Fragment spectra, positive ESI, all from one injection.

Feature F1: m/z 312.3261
95.0492 (I=7)
95.0856 (I=7) [C7H11+]
99.0805 (I=15) [C6H11O+]
149.0236 (I=7)
155.1431 (I=69) [C10H19O+]
161.0599 (I=6)
277.2161 (I=31)
294.2439 (I=8)
295.2276 (I=13)
312.3259 (I=100) [C20H42NO+ (precursor)]
-> Tentative composition C20H42NO+. Estimated probability 0.72. It comes off at 9.3 min.

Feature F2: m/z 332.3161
81.0701 (I=11) [C6H9+]
85.1013 (I=13) [C6H13+]
95.0856 (I=13) [C7H11+]
98.9843 (I=24)
109.1013 (I=13) [C8H13+]
122.0812 (I=61) [C4H12NO3+]
154.1228 (I=19) [C9H16NO+]
172.1333 (I=19) [C9H18NO2+]
251.2010 (I=10)
332.3175 (I=100) [C19H42NO3+ (precursor)]
-> Tentative composition C19H42NO3+. Estimated probability 0.67. It comes off at 9.6 min.

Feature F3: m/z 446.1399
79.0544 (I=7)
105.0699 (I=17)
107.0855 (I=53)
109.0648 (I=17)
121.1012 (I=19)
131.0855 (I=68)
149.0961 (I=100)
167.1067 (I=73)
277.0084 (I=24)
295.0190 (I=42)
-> Small ions: 149.0961 C10H13O+, 131.0855 C10H11+, 121.1012 C9H13+, 109.0648 C7H9O+, 107.0855 C8H11+, 105.0699 C8H9+, 79.0544 C6H7+. It comes off at 9.7 min.

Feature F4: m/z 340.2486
85.0649 (I=27) [C5H9O+]
91.0543 (I=44) [C7H7+]
95.0856 (I=100) [C7H11+]
113.0961 (I=82) [C7H13O+]
141.0910 (I=25) [C8H13O2+]
155.1431 (I=16) [C10H19O+]
159.1018 (I=31) [C8H15O3+]
181.1223 (I=18) [C11H17O2+]
287.2088 (I=25)
305.2204 (I=33)
-> Tentative composition C19H34NO4+. Estimated probability 0.82. It comes off at 9.7 min.

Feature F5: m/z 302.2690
88.0758 (I=4) [C4H10NO+]
102.0550 (I=16) [C4H8NO2+]
107.0855 (I=11) [C8H11+]
113.0597 (I=21) [C6H9O2+]
114.0631 (I=14)
116.0706 (I=55) [C5H10NO2+]
137.0961 (I=6) [C9H13O+]
151.1118 (I=8) [C10H15O+]
284.1650 (I=4)
302.2690 (I=100) [C17H36NO3+ (precursor)]
-> [M+H]+ of C17H35NO3; probably CCCCCCCCCCCCCNC(C(=O)O)C(C)O or a near isomer. Estimated probability 0.76. It comes off at 9.4 min.

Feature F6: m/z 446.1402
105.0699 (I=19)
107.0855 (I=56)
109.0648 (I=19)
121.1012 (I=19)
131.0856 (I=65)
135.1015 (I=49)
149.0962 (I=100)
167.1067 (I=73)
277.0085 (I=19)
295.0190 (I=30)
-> Small ions: 149.0962 C10H13O+, 135.1015 C6H15O3+, 131.0856 C10H11+, 121.1012 C9H13+, 109.0648 C7H9O+, 107.0855 C8H11+, 105.0699 C8H9+. It comes off at 9.6 min.

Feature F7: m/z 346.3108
81.0701 (I=6) [C6H9+]
91.0543 (I=25) [C7H7+]
95.0856 (I=8) [C7H11+]
105.0699 (I=23) [C8H9+]
133.0649 (I=57) [C9H9O+]
135.0805 (I=100) [C9H11O+]
151.0755 (I=34)
211.2057 (I=56) [C14H27O+]
311.1676 (I=76)
346.3124 (I=58) [C23H40NO+ (precursor)]
-> Tentative composition C23H40NO+. Estimated probability 0.75. It comes off at 9.6 min.

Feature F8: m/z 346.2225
81.0701 (I=25) [C6H9+]
91.0543 (I=49) [C7H7+]
95.0856 (I=26) [C7H11+]
98.9842 (I=100)
109.1013 (I=19) [C8H13+]
113.0598 (I=44) [C6H9O2+]
127.1118 (I=26) [C8H15O+]
254.2482 (I=26)
265.2165 (I=82)
293.2112 (I=20)
-> Ion formula C17H32NO6+; adduct and structure open. This scan alone may not settle the call. Estimated probability 0.95. It comes off at 9.4 min.

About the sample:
Source given for the study: environmental samples
Instrument: Q Exactive
Study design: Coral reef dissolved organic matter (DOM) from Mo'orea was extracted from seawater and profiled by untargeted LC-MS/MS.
Setting: coral reef, Mo'orea
Material: seawater DOM (PPL extract)
Method: Q Exactive LC-MS/MS, PPL extract
Data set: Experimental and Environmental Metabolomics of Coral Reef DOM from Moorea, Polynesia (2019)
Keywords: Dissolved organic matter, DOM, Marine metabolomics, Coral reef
